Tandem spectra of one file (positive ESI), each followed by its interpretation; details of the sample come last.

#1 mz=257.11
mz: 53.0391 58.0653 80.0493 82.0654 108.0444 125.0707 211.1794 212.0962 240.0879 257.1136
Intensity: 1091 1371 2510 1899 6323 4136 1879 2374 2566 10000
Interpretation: Low-mass fragments fit 82.0654 C5H8N+, 80.0493 C5H6N+, 58.0653 C3H8N+. No confident formula. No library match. Retention 8.6 min.

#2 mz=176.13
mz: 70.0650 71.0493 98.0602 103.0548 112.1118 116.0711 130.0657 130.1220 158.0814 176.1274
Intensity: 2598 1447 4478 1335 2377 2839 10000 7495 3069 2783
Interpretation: Low-mass fragments fit 112.1118 C7H14N+, 71.0493 C4H7O+, 70.0650 C4H8N+. No confident formula. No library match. Retention 8.6 min.

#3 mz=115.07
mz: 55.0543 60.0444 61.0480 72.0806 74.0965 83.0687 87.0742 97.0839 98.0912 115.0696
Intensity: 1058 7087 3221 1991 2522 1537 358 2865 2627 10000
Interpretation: No confident formula. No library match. Retention 8.6 min.

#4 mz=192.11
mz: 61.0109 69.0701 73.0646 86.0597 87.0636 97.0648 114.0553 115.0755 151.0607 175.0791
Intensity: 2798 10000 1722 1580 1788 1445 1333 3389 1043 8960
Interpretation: Low-mass fragments fit 115.0755 C6H11O2+, 97.0648 C6H9O+, 86.0597 C4H8NO+, 73.0646 C4H9O+, 69.0701 C5H9+. No confident formula. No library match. Retention 8.6 min.

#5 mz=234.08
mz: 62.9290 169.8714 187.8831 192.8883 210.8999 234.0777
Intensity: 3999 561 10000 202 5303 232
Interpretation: Likely inorganic or metal-containing ion. (p = 0.80). Retention 8.6 min.

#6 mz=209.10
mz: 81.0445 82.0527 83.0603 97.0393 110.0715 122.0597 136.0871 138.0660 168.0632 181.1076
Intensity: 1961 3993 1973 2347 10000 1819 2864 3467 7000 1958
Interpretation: Low-mass fragments fit 136.0871 C7H10N3+, 110.0715 C5H8N3+, 97.0393 C4H5N2O+, 83.0603 C4H7N2+, 81.0445 C4H5N2+. No confident formula. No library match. Retention 8.6 min.

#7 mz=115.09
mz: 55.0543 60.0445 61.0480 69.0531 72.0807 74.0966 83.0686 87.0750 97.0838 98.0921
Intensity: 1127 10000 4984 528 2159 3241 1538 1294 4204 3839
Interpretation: No confident formula. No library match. Retention 8.6 min.

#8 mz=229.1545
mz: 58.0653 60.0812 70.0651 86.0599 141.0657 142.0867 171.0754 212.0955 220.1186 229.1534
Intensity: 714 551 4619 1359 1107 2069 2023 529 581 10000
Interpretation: Low-mass fragments fit 142.0867 C7H12NO2+, 141.0657 C6H9N2O2+, 86.0599 C4H8NO+, 70.0651 C4H8N+, 60.0812 C3H10N+, 58.0653 C3H8N+. No confident formula. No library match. Retention 8.6 min.

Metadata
Organism or sample type: Homo sapiens
Mass spectrometer: Q Exactive
Study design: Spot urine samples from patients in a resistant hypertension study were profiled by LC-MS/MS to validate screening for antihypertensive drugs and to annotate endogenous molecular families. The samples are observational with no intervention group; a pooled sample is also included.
Material: urine
Method: pHILIC, Q Exactive, positive mode MS/MS
Smoking: Smoker
Clinical group: resistant hypertension patients
Extract: chloroform/methanol/water (1:3:1)
Title: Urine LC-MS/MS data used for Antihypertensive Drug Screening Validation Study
